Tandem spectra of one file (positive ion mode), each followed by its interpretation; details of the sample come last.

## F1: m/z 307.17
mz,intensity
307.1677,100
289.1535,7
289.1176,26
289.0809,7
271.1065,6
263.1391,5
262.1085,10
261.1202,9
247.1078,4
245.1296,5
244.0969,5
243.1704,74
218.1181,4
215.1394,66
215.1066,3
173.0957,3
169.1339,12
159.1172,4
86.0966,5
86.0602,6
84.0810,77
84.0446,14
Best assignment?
Fragments with one fitting formula: 169.1339 C9H17N2O+, 86.0966 C5H12N+, 86.0602 C4H8NO+, 84.0810 C5H10N+, 84.0446 C4H6NO+. Commonly read as 84.0810 (lysine or pipecolate immonium), 84.0446 (glutamate or glutamine fragment), though other structures fit. No confident formula. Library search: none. It comes off at 150 s.

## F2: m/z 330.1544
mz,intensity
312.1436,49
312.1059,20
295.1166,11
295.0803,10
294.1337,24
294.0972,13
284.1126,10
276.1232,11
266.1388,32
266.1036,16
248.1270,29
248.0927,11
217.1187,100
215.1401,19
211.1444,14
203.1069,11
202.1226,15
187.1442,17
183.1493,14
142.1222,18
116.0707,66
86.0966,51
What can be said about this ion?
Fragments with one fitting formula: 116.0707 C5H10NO2+, 86.0966 C5H12N+. Commonly read as 86.0966 (leucine or isoleucine immonium), though other structures fit. No confident formula. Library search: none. It comes off at 147 s.

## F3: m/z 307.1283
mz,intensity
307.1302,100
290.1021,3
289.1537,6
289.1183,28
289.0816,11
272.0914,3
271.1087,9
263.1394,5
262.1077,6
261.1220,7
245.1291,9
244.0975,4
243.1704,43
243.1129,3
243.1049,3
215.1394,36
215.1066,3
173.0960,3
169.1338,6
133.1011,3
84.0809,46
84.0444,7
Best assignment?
Fragments with one fitting formula: 169.1338 C9H17N2O+, 84.0809 C5H10N+, 84.0444 C4H6NO+. Commonly read as 84.0809 (lysine or pipecolate immonium), though other structures fit. No confident formula. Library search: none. It comes off at 147 s.

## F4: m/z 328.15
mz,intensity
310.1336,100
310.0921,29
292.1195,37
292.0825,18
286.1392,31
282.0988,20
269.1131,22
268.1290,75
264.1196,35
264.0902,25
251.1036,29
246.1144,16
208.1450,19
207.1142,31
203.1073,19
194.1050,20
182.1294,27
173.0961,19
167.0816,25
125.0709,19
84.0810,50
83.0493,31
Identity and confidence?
Fragments with one fitting formula: 167.0816 C8H11N2O2+, 125.0709 C6H9N2O+, 84.0810 C5H10N+, 83.0493 C5H7O+. Commonly read as 84.0810 (lysine or pipecolate immonium), though other structures fit. No confident formula. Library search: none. It comes off at 151 s.

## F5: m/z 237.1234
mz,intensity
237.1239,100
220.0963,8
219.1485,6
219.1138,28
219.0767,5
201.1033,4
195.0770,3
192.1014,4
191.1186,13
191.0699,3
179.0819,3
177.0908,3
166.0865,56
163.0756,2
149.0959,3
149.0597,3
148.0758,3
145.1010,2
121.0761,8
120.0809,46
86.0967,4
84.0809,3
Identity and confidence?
Fragments with one fitting formula: 166.0865 C9H12NO2+, 121.0761 C7H9N2+, 120.0809 C8H10N+, 86.0967 C5H12N+. Commonly read as 120.0809 (phenylalanine immonium), though other structures fit. No confident formula. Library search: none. It comes off at 151 s.

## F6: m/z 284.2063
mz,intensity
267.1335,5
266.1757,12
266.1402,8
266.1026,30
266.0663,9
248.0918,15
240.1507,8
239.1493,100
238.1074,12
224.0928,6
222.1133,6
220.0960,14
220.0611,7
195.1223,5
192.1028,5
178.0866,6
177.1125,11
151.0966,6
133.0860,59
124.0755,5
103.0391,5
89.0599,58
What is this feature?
Fragments with one fitting formula: 151.0966 C6H15O4+. No confident formula. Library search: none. It comes off at 146 s.

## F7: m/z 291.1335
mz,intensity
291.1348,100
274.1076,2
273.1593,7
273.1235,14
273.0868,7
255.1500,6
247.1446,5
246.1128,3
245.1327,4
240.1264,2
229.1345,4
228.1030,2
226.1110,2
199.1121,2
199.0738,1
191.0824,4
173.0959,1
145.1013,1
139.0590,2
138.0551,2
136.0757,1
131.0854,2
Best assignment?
Fragments with one fitting formula: 138.0551 C7H8NO2+, 136.0757 C8H10NO+, 131.0854 C10H11+. No confident formula. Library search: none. It comes off at 148 s.

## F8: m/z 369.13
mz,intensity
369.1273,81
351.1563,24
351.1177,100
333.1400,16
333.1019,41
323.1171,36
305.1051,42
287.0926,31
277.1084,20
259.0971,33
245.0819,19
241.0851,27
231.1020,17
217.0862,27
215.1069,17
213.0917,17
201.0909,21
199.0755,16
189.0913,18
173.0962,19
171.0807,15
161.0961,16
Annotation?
No confident formula. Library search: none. It comes off at 144 s.

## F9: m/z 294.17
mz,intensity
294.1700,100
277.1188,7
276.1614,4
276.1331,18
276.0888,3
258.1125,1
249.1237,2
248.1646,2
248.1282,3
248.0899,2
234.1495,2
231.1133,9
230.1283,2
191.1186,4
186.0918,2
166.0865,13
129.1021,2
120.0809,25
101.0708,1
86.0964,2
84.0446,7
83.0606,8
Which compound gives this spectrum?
Fragments with one fitting formula: 166.0865 C9H12NO2+, 129.1021 C6H13N2O+, 120.0809 C8H10N+, 101.0708 C4H9N2O+, 86.0964 C5H12N+, 84.0446 C4H6NO+, 83.0606 C4H7N2+. Commonly read as 120.0809 (phenylalanine immonium), 84.0446 (glutamate or glutamine fragment), though other structures fit. No confident formula. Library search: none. It comes off at 147 s.

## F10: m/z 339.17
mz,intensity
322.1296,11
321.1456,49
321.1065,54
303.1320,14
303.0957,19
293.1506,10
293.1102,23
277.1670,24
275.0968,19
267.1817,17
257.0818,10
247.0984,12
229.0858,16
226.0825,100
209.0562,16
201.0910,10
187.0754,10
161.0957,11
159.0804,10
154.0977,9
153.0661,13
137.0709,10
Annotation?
Fragments with one fitting formula: 154.0977 C7H12N3O+, 153.0661 C7H9N2O2+, 137.0709 C7H9N2O+. No confident formula. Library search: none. It comes off at 151 s.

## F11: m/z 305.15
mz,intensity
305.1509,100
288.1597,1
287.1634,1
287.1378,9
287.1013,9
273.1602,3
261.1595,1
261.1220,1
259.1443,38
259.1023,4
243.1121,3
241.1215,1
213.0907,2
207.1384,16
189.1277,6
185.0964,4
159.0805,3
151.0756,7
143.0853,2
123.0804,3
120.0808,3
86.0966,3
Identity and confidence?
Fragments with one fitting formula: 151.0756 C9H11O2+, 143.0853 C11H11+, 123.0804 C8H11O+, 120.0808 C8H10N+, 86.0966 C5H12N+. No confident formula. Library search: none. It comes off at 148 s.

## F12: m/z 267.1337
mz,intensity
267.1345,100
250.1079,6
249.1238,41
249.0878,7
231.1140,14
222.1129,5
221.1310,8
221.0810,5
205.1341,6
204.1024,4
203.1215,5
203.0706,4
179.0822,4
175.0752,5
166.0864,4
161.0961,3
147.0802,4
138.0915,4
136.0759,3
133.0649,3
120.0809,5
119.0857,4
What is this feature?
Fragments with one fitting formula: 138.0915 C8H12NO+, 136.0759 C8H10NO+, 120.0809 C8H10N+, 119.0857 C9H11+. No confident formula. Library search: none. It comes off at 146 s.

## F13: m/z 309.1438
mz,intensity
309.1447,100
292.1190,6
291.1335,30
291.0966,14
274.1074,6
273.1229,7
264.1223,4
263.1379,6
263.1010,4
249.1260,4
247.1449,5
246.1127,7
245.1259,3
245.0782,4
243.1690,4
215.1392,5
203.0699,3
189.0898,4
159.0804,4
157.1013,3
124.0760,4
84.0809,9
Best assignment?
Fragments with one fitting formula: 124.0760 C7H10NO+, 84.0809 C5H10N+. Commonly read as 84.0809 (lysine or pipecolate immonium), though other structures fit. No confident formula. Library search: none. It comes off at 152 s.

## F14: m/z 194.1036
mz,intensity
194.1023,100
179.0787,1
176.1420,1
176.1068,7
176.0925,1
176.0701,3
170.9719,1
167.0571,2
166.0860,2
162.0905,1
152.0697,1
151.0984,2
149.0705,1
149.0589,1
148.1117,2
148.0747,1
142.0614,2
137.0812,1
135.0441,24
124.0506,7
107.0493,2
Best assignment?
Fragments with one fitting formula: 148.1117 C10H14N+, 124.0506 C5H6N3O+. No confident formula. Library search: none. It comes off at 144 s.

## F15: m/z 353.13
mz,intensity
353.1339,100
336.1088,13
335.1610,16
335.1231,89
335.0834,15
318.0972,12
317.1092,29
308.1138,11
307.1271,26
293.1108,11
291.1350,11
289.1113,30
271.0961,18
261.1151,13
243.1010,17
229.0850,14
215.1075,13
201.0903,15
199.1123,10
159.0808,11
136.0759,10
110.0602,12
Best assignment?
Reads as calcium adduct ion (CaC16H26N2O2Cl+). (p = 0.71). It comes off at 148 s.

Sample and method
Source given for the study: environmental samples
Mass spectrometer: Q Exactive
Method: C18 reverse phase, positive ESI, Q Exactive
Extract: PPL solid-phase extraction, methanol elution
Material: seawater dissolved organic matter
Latitude and longitude as deposited: 34.85 N, 121.41 W
Dataset: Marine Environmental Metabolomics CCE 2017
